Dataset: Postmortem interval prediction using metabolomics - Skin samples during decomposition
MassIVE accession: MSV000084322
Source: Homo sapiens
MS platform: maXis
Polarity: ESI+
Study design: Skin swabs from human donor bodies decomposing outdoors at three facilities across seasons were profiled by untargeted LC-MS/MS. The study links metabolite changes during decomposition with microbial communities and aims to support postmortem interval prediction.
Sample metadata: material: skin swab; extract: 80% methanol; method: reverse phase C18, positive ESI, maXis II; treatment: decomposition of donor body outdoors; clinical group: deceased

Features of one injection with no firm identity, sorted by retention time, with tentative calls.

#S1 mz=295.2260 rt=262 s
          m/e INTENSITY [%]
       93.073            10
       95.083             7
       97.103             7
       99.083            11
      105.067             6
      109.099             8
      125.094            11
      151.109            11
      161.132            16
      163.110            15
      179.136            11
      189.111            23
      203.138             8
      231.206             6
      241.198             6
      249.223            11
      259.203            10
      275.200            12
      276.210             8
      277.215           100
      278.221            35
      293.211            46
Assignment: The ion is C18H31O3+.

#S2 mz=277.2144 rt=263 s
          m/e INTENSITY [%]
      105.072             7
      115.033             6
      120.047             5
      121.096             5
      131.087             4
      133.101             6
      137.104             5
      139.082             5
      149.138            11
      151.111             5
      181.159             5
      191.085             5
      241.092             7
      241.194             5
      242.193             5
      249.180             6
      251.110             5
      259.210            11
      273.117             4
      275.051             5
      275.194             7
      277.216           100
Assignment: Tentative composition C18H29O2+. A better scan would help confirm this.

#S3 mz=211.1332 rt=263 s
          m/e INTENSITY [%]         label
       84.094             4
       91.053             4 C7H7+ loss of C5H12O3
       95.042             8
       97.025             3
      105.001             3
      105.032            19
      107.051             4
      119.092             7
      127.095             4
      147.080             3 C10H11O+ loss of C2H8O2
      147.119             9
      149.059            77 C9H9O2+ loss of C3H10O
      150.062             8
      171.092             3
      175.096             5
      175.111             6 C12H15O+ loss of 2 H2O
      193.082             5
      193.124            57 C12H17O2+ loss of H2O
      194.120             5
      195.109             4
      195.140             5
      211.131           100 C12H19O3+ precursor
Assignment: The ion is C12H19O3+. A better scan would help confirm this.

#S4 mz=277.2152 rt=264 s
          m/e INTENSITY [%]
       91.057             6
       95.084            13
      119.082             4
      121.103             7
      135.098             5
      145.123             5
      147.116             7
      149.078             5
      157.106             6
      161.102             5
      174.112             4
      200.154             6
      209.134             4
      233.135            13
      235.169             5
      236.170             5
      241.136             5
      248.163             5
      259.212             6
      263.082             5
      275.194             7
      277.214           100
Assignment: Tentative composition C18H29O2+.

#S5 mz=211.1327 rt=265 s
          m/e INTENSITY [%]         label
       82.045             5
       91.055             5 C7H7+ loss of C5H12O3
       95.090             3
       97.020             3
       97.102             3 C7H13+ loss of C5H6O3
      105.035            14 C7H5O+ loss of C5H14O2
      105.061             3
      107.050             3 C7H7O+ loss of C5H12O2
      113.099             3
      121.077             4
      148.988             3
      149.028             6
      149.060            64 C9H9O2+ loss of C3H10O
      150.059             6
      157.108             5
      165.127             3 C11H17O+ loss of CH2O2
      175.111            11 C12H15O+ loss of 2 H2O
      193.091             4
      193.121            39 C12H17O2+ loss of H2O
      194.124             7
      200.101             4
      211.131           100 C12H19O3+ precursor
Assignment: C12H19O3+; most likely C12H18O3 as [M+H]+. No structure assigned.

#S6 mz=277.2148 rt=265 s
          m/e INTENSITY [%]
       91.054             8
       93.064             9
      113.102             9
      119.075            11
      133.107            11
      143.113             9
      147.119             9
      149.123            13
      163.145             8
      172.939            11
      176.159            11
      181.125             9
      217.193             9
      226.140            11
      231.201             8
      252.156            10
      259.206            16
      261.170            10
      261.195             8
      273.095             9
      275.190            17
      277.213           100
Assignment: Tentative composition C18H29O2+. A better scan would help confirm this.

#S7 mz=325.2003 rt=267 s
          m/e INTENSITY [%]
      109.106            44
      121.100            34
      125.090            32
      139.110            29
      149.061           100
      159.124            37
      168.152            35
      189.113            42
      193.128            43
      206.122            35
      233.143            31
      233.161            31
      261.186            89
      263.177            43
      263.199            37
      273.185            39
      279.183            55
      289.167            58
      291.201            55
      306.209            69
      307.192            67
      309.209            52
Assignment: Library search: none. No confident formula. Mass differences fit H2O to 307.192, CH2O2 + H2O to 261.186.

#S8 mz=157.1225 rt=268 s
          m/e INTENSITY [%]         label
       91.054            13 C7H7+ loss of C2H10O2
       97.060             3
       97.100            22 C7H13+ loss of C2H4O2
      138.098             9
      139.107            20
      157.123           100 C9H17O2+ precursor
Assignment: C9H17O2+; most likely C9H16O2 as [M+H]+. No structure assigned.
Ranked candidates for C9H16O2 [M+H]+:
3-Heptenyl acetate, CCCC=CCCOC(C)=O 0.25
2,4-Nonanedione, CCCCCC(=O)CC(C)=O 0.14
[(3R)-2,4-dimethylpent-1-en-3-yl] acetate, C=C(C)C(OC(C)=O)C(C)C 0.05
3,6-dimethylheptane-2,4-dione, CC(=O)C(C)C(=O)CC(C)C 0.05
3-methylcyclohexyl acetate, CC(=O)OC1CCCC(C)C1 0.04
not listed 0.47

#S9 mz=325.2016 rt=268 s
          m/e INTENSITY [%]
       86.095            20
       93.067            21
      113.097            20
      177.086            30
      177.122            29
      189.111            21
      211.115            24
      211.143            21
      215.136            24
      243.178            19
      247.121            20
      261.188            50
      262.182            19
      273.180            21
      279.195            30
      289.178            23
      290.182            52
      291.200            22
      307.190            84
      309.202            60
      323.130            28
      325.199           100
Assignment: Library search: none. No confident formula. Mass differences fit H2O to 307.190, CH2O2 + H2O to 261.188. By mass alone: 86.095 C5H12N+.

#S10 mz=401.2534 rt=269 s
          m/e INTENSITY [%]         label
      105.067             8
      111.079             9     C7H11O+
      125.100             7
      133.103             8
      147.116             9     C11H15+
      189.112             8    C9H17O4+
      193.120             7
      244.154            40
      245.191             9
      258.152             6
      263.203            18 C17H27O2+ loss of C4H10O5
      273.186            16 C18H25O2+ loss of C3H12O5
      291.199            23
      309.211             9
      365.163            10
      365.232            76 C21H33O5+ loss of 2 H2O
      366.227            11
      383.241           100 C21H35O6+ loss of H2O
      384.192             9
      384.244            27
      399.266            13
      399.298            10
Assignment: Tentative composition C21H37O7+.

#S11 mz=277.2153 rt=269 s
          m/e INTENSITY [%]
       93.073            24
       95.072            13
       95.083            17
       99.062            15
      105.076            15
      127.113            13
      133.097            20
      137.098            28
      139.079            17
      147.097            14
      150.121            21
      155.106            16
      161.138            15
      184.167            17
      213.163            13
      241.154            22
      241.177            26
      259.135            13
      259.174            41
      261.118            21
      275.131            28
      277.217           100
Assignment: Tentative composition C18H29O2+. A better scan would help confirm this. Much of the strong signal is not assigned to this ion.

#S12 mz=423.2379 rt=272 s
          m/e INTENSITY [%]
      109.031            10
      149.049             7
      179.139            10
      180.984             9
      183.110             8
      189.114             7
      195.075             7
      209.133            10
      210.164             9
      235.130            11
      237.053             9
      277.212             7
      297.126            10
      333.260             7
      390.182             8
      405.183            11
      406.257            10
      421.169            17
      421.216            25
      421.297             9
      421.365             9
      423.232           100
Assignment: Tentative composition C21H36NaO7+. This ion alone may not settle the call.

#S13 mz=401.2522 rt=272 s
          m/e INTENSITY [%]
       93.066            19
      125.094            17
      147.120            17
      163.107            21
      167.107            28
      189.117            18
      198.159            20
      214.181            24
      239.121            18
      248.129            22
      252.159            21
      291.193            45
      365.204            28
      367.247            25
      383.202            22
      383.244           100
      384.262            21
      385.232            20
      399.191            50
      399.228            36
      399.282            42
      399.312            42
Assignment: Tentative composition C21H37O7+. A better scan would help confirm this. Much of the strong signal is not assigned to this ion.

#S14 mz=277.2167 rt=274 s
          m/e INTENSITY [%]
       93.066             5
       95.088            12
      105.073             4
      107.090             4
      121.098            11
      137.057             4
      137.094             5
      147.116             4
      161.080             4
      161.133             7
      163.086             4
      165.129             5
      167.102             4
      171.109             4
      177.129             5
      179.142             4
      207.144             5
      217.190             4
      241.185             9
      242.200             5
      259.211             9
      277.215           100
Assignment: Tentative composition C18H29O2+.

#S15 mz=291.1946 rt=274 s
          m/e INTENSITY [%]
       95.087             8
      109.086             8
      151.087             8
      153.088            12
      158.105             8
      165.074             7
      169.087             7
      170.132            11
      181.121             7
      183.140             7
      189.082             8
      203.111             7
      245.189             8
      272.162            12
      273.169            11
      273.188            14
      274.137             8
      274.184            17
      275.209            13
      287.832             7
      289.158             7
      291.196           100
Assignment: Tentative composition C18H27O3+.

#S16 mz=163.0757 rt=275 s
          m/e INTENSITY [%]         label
      101.104             2
      105.034            17 C7H5O+ loss of C3H6O
      107.070            13
      107.086             4 C8H11+ loss of C2O2
      121.010             2
      121.061             2
      163.076           100 C10H11O2+ precursor
Assignment: The ion is C10H11O2+. A better scan would help confirm this.
Ranked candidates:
Benzoylacetone, CC(=O)CC(=O)c1ccccc1 as [M+H]+ 0.15
Allyl benzoate, C=CCOC(=O)c1ccccc1 as [M+H]+ 0.10
3-hydroxypropyl benzoate, O=C(OCCCO)c1ccccc1 as [M+H-H2O]+ 0.03
not listed 0.72

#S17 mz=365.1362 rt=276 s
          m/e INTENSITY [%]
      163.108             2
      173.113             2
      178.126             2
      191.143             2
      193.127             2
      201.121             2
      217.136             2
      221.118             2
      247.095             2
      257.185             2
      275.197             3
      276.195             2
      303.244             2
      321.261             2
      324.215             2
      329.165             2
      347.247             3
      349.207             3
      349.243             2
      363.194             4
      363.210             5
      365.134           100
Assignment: Tentative composition C20H22NaO5+. This ion alone may not settle the call.

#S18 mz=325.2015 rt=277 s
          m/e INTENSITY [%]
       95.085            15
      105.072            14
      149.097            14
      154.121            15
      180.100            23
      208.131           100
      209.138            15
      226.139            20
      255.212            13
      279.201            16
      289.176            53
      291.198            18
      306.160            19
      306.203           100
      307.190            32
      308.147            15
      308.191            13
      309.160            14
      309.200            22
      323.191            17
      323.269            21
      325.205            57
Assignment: The ion is C18H29O5+. A better scan would help confirm this.

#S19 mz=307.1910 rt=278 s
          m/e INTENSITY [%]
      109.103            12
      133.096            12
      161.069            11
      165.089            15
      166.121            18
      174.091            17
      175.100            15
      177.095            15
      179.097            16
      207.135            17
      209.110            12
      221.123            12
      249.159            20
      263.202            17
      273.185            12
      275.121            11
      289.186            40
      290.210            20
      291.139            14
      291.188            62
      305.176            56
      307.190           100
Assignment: Tentative composition C18H27O4+. A better scan would help confirm this. Much of the strong signal is not assigned to this ion.

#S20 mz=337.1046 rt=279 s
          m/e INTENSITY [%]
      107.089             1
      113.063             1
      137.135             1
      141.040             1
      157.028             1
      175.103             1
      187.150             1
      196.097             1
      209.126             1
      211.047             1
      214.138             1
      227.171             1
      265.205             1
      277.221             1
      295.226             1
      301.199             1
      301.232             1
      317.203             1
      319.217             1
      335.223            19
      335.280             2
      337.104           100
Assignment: Tentative composition C18H18NaO5+. This ion alone may not settle the call.

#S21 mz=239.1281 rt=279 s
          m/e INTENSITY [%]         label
       97.062             3
      103.042             3
      105.031            16
      106.038             5
      111.078             3
      111.115             3
      117.091             9 C6H13O2+ loss of C7H6O2
      151.114             3
      153.061             3
      161.123             3
      163.076           100 C10H11O2+ loss of C3H8O2
      164.074            12
      179.117             4
      184.090             3
      203.127             3
      216.087             3
      221.066             4
      221.119             5 C13H17O3+ loss of H2O
      221.151             9
      222.123             3
      223.136             4
      239.132            11
Assignment: C13H19O4+; most likely C13H18O4 as [M+H]+. No structure assigned. A better scan would help confirm this.
Ranked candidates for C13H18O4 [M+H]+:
1-(2-hydroxypropoxy)propan-2-yl benzoate, CC(O)COCC(C)OC(=O)c1ccccc1 0.17
1-(1-hydroxypropan-2-yloxy)propan-2-yl benzoate, CC(CO)OCC(C)OC(=O)c1ccccc1 0.08
2-(2-hydroxypropoxy)propyl benzoate, CC(O)COC(C)COC(=O)c1ccccc1 0.08
3-(3-hydroxypropoxy)propyl benzoate, O=C(OCCCOCCCO)c1ccccc1 0.05
2-(1-hydroxypropan-2-yloxy)propyl benzoate, CC(CO)OC(C)COC(=O)c1ccccc1 0.04
not listed 0.58

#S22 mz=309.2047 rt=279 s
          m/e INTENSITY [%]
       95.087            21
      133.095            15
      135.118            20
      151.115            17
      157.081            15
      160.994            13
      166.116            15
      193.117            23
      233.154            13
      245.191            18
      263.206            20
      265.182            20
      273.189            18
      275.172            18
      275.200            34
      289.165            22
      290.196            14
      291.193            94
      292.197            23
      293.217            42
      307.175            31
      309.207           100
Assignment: Tentative composition C18H29O4+.
